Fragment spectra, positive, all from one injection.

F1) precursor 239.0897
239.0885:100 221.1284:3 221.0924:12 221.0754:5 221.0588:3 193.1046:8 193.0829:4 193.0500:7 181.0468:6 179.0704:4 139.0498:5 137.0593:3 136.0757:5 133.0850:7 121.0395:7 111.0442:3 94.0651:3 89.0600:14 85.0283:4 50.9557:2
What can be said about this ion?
Ion formula C10H16NaO5+; adduct and structure open. This scan alone may not settle the call. Retention 0.6 min.

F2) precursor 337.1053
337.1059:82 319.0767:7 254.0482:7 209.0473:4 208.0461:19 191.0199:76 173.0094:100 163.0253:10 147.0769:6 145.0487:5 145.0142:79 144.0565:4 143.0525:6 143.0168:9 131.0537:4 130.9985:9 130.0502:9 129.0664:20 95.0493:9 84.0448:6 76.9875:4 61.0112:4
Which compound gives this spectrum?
Low-mass fragments fit 147.0769 C5H11N2O3+, 130.0502 C5H8NO3+, 129.0664 C5H9N2O2+, 95.0493 C6H7O+, 84.0448 C4H6NO+. No confident formula. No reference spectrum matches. Retention 0.6 min.

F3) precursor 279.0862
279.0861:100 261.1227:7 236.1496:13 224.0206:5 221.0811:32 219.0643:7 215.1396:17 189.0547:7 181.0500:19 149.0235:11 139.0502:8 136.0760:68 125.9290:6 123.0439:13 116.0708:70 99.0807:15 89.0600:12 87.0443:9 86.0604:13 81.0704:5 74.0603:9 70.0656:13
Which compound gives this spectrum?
Low-mass fragments fit 139.0502 C6H7N2O2+, 136.0760 C8H10NO+, 123.0439 C7H7O2+, 116.0708 C5H10NO2+, 99.0807 C6H11O+, 89.0600 C4H9O2+, 87.0443 C4H7O2+, 86.0604 C4H8NO+, 81.0704 C6H9+, 74.0603 C3H8NO+, 70.0656 C4H8N+. Commonly read as 136.0760 (tyrosine immonium), 89.0600 (polyethylene glycol unit), 70.0656 (proline immonium), though other structures fit. No confident formula. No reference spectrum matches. Retention 0.6 min.

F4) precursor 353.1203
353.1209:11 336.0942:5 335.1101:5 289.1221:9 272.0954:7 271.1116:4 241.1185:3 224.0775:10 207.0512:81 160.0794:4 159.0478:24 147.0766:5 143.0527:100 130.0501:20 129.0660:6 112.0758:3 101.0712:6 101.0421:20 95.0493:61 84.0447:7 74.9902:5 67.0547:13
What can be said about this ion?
C13H25N2O5S2+; most likely C13H24N2O5S2 as [M+H]+. No structure assigned. Class: Carboxylic acids and derivatives. Retention 0.6 min.
Assigned peaks: m/z 353.1209 C13H25N2O5S2+ precursor; m/z 336.0942 C13H22NO5S2+ (NH3 lost); m/z 335.1101 C13H23N2O4S2+ (H2O lost); m/z 289.1221 C12H21N2O4S+ (CH4OS lost); m/z 272.0954 C12H18NO4S+ (CH7NOS lost); m/z 224.0775 C8H18NO2S2+ (C5H7NO3 lost); m/z 207.0512 C8H15O2S2+ (C5H10N2O3 lost); m/z 159.0478 C7H11O2S+ (C6H14N2O3S lost); m/z 147.0766 C5H11N2O3+; m/z 143.0527 C7H11OS+; m/z 130.0501 C5H8NO3+; m/z 129.0660 C5H9N2O2+; m/z 101.0712 C4H9N2O+; m/z 101.0421 C5H9S+; m/z 95.0493 C6H7O+; m/z 84.0447 C4H6NO+; m/z 74.9902 C2H3OS+; m/z 67.0547 C5H7+

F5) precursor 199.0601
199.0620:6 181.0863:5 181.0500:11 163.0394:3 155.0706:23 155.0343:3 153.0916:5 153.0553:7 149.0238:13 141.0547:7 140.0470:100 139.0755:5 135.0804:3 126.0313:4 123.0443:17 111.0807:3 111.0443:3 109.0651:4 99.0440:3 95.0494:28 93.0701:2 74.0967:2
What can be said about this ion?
Likely Syringic acid, COc1cc(C(=O)O)cc(OC)c1O (C9H10O5, [M+H]+). Class: Benzene and substituted derivatives. Retention 0.7 min.
Assigned peaks: m/z 199.0620 C9H11O5+ precursor; m/z 181.0500 C9H9O4+ (H2O lost); m/z 155.0706 C8H11O3+ (CO2 lost); m/z 153.0553 C8H9O3+ (CH2O2 lost); m/z 149.0238 C8H5O3+ (CH6O2 lost); m/z 141.0547 C7H9O3+ (C2H2O2 lost); m/z 140.0470 C7H8O3+•; m/z 123.0443 C7H7O2+ (C2H4O3 lost); m/z 95.0494 C6H7O+ (C3H4O4 lost)
Chance of each structure for C9H10O5 [M+H]+: 79% Syringic acid, COc1cc(C(=O)O)cc(OC)c1O; 21% something else

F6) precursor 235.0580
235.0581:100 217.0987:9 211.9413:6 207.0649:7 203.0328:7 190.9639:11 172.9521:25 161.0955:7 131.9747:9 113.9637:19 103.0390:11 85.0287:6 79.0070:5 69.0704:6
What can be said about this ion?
Ion formula probably C10H12NaO5+. This ion alone may not settle the call. Retention 0.7 min.

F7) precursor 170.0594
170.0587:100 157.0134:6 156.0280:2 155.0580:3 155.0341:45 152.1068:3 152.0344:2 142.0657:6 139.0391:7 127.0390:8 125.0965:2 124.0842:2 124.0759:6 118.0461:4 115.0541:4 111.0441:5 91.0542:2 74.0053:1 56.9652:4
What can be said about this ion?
Losses from the precursor: CO to 142.0657. Low-mass fragments fit 155.0341 C7H7O4+, 142.0657 C10H8N+, 139.0391 C7H7O3+, 115.0541 C9H7+. No confident formula. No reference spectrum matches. Retention 0.8 min.

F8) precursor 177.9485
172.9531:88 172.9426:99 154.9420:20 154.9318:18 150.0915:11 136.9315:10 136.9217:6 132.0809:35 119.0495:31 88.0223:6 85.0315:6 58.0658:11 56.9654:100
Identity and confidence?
Likely inorganic or metal-containing ion. Retention 0.8 min.

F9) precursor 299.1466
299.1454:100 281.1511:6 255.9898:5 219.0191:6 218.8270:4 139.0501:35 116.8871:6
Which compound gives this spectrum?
Ion formula probably C13H24NaO6+. This scan alone may not settle the call. Retention 0.9 min.

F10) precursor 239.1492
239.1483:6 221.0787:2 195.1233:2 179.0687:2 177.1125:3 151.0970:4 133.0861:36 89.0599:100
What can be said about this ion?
Likely pentaethylene glycol, OCCOCCOCCOCCOCCO (C10H22O6, [M+H]+). Class: Organooxygen compounds. Retention 0.9 min.
Assigned peaks: m/z 239.1483 C10H23O6+ precursor; m/z 133.0861 C6H13O3+ (C4H10O3 lost); m/z 89.0599 C4H9O2+ (C6H14O4 lost)
Chance of each structure for C10H22O6 [M+H]+: 90% pentaethylene glycol, OCCOCCOCCOCCOCCO; 10% something else

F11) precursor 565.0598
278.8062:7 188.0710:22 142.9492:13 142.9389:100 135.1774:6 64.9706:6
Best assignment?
Likely inorganic or metal-containing ion. Retention 1.0 min.

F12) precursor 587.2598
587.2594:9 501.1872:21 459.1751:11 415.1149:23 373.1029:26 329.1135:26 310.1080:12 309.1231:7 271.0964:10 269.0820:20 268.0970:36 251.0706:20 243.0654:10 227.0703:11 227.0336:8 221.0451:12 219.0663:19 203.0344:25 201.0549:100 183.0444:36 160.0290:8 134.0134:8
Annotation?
Formula candidates: C30H39N2O10+ (89% of fragment height). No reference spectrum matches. Retention 1.1 min.

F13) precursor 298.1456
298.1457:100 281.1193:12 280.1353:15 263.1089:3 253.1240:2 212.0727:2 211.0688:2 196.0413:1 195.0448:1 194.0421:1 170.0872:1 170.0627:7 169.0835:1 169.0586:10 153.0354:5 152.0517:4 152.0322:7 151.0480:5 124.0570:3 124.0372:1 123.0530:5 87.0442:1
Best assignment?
Ion formula probably C12H22N2NaO5+. The selected precursor is its M+1 isotope peak. Retention 1.2 min.

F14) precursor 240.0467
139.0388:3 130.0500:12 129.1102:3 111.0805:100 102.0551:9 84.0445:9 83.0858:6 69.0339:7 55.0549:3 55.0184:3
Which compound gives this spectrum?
Low-mass fragments fit 130.0500 C5H8NO3+, 102.0551 C4H8NO2+, 84.0445 C4H6NO+, 69.0339 C4H5O+. No confident formula. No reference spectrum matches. Retention 1.3 min.

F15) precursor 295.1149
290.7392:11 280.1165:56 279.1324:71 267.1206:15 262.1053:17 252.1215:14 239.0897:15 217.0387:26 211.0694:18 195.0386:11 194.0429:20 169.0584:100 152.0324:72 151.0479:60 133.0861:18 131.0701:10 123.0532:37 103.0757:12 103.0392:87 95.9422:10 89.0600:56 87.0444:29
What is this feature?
Losses from the precursor: CO to 267.1206. Low-mass fragments fit 133.0861 C6H13O3+, 131.0701 C6H11O3+, 103.0757 C5H11O2+, 103.0392 C4H7O3+, 89.0600 C4H9O2+, 87.0444 C4H7O2+. Commonly read as 133.0861 (polyethylene glycol unit), 89.0600 (polyethylene glycol unit), though other structures fit. No confident formula. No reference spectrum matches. Retention 1.4 min.

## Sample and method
Species: Homo sapiens
Instrument: Q Exactive
Preparation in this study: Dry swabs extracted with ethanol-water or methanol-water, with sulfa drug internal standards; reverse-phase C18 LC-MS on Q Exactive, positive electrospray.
Run details: extract: ethanol-water (1:1); treatment: bacteriophage therapy with antibiotics; clinical group: Staphylococcus aureus device infection; time: day 10; method: C18 reverse phase, positive ESI, Q Exactive; material: skin swab
Data set: Bacteriophage
Repository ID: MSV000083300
